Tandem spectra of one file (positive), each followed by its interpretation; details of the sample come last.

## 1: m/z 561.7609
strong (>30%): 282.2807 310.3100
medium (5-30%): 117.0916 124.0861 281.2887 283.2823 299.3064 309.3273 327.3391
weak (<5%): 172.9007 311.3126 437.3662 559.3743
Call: Fragments with one fitting formula: 124.0861 C6H10N3+, 117.0916 C6H13O2+. It comes off at 538 s.

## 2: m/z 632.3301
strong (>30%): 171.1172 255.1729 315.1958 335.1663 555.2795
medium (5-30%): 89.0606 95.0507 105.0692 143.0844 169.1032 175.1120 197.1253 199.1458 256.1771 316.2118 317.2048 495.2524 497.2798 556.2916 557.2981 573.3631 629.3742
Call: Best ion formula, uncertain: C30H50NO13+. This scan alone may not settle the call. (p = 0.77). It comes off at 312 s.
Fragment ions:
  m/z 557.2981 C28H45O11+ loss of C2H5NO2
  m/z 556.2916 C24H46NO13+ loss of C6H4
  m/z 555.2795 C28H43O11+ loss of C2H7NO2
  m/z 335.1663 C25H21N+•
  m/z 316.2118 C16H30NO5+
  m/z 315.1958 C20H27O3+
  m/z 255.1729 C18H23O+
  m/z 175.1120 C12H15O+
  m/z 171.1172 C13H15+
  m/z 143.0844 C11H11+
  m/z 105.0692 C8H9+
  m/z 89.0606 C4H9O2+

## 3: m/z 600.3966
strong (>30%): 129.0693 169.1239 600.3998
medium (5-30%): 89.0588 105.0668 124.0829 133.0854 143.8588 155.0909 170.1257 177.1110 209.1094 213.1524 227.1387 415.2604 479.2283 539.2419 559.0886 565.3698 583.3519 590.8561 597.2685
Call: Fragments with one fitting formula: 129.0693 C10H9+, 89.0588 C4H9O2+. Possible markers: 89.0588 (polyethylene glycol unit). It comes off at 280 s.

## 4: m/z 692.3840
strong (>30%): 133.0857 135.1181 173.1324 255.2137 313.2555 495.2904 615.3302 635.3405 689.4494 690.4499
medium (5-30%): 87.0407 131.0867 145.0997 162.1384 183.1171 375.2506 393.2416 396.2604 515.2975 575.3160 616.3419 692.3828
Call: Best ion formula, uncertain: C33H58NO14+. This scan alone may not settle the call. It comes off at 358 s.

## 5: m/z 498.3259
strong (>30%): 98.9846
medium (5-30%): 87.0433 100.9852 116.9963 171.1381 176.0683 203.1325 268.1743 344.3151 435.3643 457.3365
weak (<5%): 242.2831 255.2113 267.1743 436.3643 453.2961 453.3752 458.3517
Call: Fragments with one fitting formula: 171.1381 C10H19O2+, 87.0433 C4H7O2+. It comes off at 568 s.

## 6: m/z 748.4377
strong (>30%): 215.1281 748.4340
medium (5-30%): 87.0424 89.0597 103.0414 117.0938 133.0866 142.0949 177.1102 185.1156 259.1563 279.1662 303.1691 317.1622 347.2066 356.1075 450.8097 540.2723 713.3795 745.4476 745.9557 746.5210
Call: Fragments with one fitting formula: 89.0597 C4H9O2+. Possible markers: 89.0597 (polyethylene glycol unit). It comes off at 240 s.

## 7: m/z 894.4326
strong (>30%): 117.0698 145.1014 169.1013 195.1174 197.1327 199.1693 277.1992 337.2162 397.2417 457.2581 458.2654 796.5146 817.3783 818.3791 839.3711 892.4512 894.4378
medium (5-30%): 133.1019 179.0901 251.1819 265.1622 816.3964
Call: Fragments with one fitting formula: 169.1013 C13H13+, 145.1014 C11H13+, 117.0698 C9H9+. It comes off at 342 s.

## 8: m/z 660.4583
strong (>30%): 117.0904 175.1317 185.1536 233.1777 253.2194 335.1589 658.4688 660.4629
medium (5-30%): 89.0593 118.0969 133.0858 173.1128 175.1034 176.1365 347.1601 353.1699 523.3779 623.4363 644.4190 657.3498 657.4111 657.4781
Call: Fragments with one fitting formula: 118.0969 C4H12N3O+, 89.0593 C4H9O2+. Possible markers: 89.0593 (polyethylene glycol unit). It comes off at 319 s.

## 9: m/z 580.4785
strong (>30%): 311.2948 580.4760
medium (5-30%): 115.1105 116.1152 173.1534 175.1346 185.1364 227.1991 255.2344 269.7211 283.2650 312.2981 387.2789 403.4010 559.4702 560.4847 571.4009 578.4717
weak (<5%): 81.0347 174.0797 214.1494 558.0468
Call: Best ion formula, uncertain: C31H66NO8+. Another ion of the same compound would help confirm this. (p = 0.53). It comes off at 513 s.
Fragment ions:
  m/z 580.4760 C31H66NO8+ precursor
  m/z 311.2948 C20H39O2+
  m/z 227.1991 C14H27O2+
  m/z 175.1346 C12H17N+•
  m/z 173.1534 C10H21O2+
  m/z 115.1105 C7H15O+

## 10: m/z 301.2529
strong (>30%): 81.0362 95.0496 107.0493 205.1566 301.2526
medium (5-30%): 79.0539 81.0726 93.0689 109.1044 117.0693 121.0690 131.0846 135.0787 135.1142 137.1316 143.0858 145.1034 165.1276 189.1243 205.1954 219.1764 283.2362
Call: Composition C21H33O+; not identified further. This scan alone may not settle the call. (p = 0.96). It comes off at 425 s.
Chance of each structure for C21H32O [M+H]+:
  Allylestrenol, C=CCC1(O)CCC2C3CCC4=CCCCC4C3CCC21C (0.30)
  2-[(1E,8Z,11Z)-heptadeca-1,8,11-trienyl]furan, CCCCCC=CCC=CCCCCCC=Cc1ccco1 (0.09)
  other (0.61)
Fragment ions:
  m/z 301.2526 C21H33O+ precursor
  m/z 205.1954 C15H25+ loss of C6H8O
  m/z 165.1276 C11H17O+
  m/z 143.0858 C11H11+
  m/z 137.1316 C10H17+
  m/z 131.0846 C10H11+
  m/z 117.0693 C9H9+
  m/z 107.0493 C7H7O+
  m/z 95.0496 C6H7O+
  m/z 93.0689 C7H9+
  m/z 79.0539 C6H7+

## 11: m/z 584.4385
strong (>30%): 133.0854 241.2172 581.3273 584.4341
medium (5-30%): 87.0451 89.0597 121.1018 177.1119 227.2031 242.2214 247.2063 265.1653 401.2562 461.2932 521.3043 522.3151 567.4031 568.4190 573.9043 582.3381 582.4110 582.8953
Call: Best ion formula, uncertain: C29H62NO10+. The call may need more than this one scan. (p = 0.56). It comes off at 395 s.
Fragment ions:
  m/z 584.4341 C29H62NO10+ precursor
  m/z 265.1653 C12H25O6+
  m/z 247.2063 C17H27O+
  m/z 241.2172 C15H29O2+
  m/z 121.1018 C9H13+
  m/z 89.0597 C4H9O2+

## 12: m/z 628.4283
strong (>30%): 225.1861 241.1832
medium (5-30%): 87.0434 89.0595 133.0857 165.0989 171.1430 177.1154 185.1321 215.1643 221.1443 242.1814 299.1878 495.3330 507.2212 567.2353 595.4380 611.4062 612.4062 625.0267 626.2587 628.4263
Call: Fragments with one fitting formula: 89.0595 C4H9O2+, 87.0434 C4H7O2+. It comes off at 284 s.

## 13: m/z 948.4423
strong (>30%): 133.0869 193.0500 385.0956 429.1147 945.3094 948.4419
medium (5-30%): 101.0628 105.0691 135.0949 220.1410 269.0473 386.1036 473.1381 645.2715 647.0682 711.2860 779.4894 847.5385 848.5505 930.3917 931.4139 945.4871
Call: Mass differences fit NH3 to 931.4139. Fragments with one fitting formula: 105.0691 C8H9+. It comes off at 271 s.

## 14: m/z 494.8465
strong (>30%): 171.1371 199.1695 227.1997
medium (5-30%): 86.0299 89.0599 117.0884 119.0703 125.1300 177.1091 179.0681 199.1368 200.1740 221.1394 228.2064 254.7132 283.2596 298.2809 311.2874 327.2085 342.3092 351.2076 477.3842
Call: Fragments with one fitting formula: 119.0703 C5H11O3+, 89.0599 C4H9O2+. It comes off at 471 s.

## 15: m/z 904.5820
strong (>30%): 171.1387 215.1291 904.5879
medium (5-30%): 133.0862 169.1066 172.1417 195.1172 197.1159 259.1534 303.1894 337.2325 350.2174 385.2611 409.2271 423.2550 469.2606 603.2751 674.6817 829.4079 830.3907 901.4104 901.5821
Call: Fragments with one fitting formula: 171.1387 C10H19O2+. It comes off at 348 s.

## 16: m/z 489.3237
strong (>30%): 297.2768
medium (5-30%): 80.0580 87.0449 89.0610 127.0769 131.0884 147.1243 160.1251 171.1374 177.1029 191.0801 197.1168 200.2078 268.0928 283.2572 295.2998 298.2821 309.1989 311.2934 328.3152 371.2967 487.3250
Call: Fragments with one fitting formula: 147.1243 C5H15N4O+, 87.0449 C4H7O2+. It comes off at 472 s.

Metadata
Species: Homo sapiens
Mass spectrometer: maXis
Study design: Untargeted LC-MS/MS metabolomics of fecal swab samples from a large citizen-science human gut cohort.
Clinical group: healthy
Extract: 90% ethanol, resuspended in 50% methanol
Material: feces
Study: AmericanGut3K dataset
